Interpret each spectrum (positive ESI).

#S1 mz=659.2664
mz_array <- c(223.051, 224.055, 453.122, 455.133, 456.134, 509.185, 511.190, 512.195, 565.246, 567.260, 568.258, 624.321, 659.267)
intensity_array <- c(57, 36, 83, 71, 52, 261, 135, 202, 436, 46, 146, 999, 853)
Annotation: Tentative composition C33H50KO7P2+. This ion alone may not settle the call. tR 4.6 min.

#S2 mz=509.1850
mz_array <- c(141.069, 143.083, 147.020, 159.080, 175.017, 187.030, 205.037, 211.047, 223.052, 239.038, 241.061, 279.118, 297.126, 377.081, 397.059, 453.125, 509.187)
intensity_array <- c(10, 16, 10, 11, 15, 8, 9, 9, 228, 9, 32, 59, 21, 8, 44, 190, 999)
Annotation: Likely metal adduct ion. tR 4.7 min.

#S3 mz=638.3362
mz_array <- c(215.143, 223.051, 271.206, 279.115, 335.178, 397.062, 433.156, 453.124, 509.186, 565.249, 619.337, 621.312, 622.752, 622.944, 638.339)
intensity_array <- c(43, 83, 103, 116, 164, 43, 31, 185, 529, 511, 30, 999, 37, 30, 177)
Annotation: Tentative composition C33H54NO7P2+. tR 4.8 min.
Peak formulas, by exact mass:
- m/z 638.339 precursor
- m/z 621.312 C33H51O7P2+ (NH3 lost)
- m/z 565.249 C29H43O7P2+ (C4H11N lost)
- m/z 509.186 C25H35O7P2+
- m/z 453.124 C21H27O7P2+
- m/z 397.062 C17H19O7P2+
- m/z 271.206 C19H27O+
- m/z 223.051 C11H12O3P+
- m/z 215.143 C15H19O+
Chance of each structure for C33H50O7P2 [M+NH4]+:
- 39% CC(C)(C)c1ccc(OP2OCC3(CO2)COP(=O)(Oc2ccc(C(C)(C)C)cc2C(C)(C)C)OC3)c(C(C)(C)C)c1
- 61% other

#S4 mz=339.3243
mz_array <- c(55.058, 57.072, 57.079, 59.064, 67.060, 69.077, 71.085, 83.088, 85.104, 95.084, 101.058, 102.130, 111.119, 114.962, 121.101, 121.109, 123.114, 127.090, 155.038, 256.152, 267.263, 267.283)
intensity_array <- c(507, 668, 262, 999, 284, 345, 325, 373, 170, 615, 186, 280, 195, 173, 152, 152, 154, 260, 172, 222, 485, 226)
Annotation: By mass alone: 121.101 C9H13+, 71.085 C5H11+. tR 4.8 min.

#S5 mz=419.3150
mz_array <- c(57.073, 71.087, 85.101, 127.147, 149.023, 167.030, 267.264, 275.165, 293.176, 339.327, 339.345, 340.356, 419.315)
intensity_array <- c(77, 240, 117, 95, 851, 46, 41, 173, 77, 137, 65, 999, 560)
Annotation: Tentative composition C26H43O4+. tR 4.8 min.

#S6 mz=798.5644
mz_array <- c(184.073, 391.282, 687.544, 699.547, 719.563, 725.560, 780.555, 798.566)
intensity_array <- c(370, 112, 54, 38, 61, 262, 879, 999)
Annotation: Ion C44H81NO9P+, likely [M+H]+ of C44H80NO9P; structure open. tR 4.9 min.
Peak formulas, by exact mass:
- m/z 798.566 precursor
- m/z 780.555 C44H79NO8P+ (H2O lost)
- m/z 391.282 C24H39O4+
- m/z 184.073 C5H15NO4P+

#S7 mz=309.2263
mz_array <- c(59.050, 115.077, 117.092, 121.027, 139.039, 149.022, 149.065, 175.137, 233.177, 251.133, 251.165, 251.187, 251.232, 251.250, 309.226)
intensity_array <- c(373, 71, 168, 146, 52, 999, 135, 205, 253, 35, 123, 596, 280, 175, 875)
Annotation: Tentative composition C15H33O6+. This spectrum alone may not be enough to confirm it. Much of the strong signal is not assigned to this ion. tR 4.9 min.

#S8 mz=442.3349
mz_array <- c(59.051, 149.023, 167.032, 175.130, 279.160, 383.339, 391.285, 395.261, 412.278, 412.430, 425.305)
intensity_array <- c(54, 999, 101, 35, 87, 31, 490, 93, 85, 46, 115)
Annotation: Tentative composition C25H48NO3S+. A better scan would help confirm this. tR 4.9 min.

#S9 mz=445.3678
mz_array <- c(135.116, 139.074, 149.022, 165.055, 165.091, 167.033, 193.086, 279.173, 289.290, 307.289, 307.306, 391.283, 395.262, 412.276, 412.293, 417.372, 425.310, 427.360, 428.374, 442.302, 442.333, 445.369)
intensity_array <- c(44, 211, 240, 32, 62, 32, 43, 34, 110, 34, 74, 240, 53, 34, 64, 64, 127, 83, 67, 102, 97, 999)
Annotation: The ion is C29H49O3+. A better scan would help confirm this. tR 4.9 min.

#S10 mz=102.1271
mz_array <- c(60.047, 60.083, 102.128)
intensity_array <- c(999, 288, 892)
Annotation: Tentative composition C6H16N+. Much of the strong signal is not assigned to this ion. tR 5.0 min.

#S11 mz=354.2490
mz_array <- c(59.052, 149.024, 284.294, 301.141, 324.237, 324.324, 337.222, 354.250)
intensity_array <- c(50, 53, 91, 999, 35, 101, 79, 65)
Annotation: Tentative composition C16H36NO7+. This spectrum alone may not be enough to confirm it. Much of the strong signal is not assigned to this ion. tR 5.0 min.

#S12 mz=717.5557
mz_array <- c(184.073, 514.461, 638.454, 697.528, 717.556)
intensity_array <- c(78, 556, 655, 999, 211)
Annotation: Tentative composition C39H78N2O7P+. A better scan would help confirm this. tR 5.0 min.

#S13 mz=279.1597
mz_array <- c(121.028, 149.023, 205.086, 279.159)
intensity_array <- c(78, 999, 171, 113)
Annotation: Tentatively Dibutyl phthalate, CCCCOC(=O)c1ccccc1C(=O)OCCCC or a related isomer (C16H22O4, [M+H]+). Class: Benzene and substituted derivatives. tR 5.0 min.
Peak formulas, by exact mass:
- m/z 279.159 precursor
- m/z 205.086 C12H13O3+ (C4H10O lost)
- m/z 149.023 C8H5O3+
- m/z 121.028 C7H5O2+
Chance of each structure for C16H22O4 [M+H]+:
- 30% Octyl hydrogen phthalate, CCCCCCCCOC(=O)c1ccccc1C(=O)O
- 13% Dibutyl phthalate, CCCCOC(=O)c1ccccc1C(=O)OCCCC
- 6% Diisobutyl phthalate, CC(C)COC(=O)c1ccccc1C(=O)OCC(C)C
- 3% Butyl isobutyl phthalate, CCCCOC(=O)c1ccccc1C(=O)OCC(C)C
- 48% other

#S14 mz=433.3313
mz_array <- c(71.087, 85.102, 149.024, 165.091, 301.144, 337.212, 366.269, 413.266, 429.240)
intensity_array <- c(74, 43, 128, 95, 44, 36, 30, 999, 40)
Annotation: Tentative composition C27H45O4+. This spectrum alone may not be enough to confirm it. Much of the strong signal is not assigned to this ion. tR 5.0 min.

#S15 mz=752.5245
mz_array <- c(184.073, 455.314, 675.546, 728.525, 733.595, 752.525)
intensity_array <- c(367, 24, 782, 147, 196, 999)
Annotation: Tentative composition C42H75NO8P+. tR 5.1 min.

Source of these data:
Method: QTOF positive mode
Run type: pooled QC
Project: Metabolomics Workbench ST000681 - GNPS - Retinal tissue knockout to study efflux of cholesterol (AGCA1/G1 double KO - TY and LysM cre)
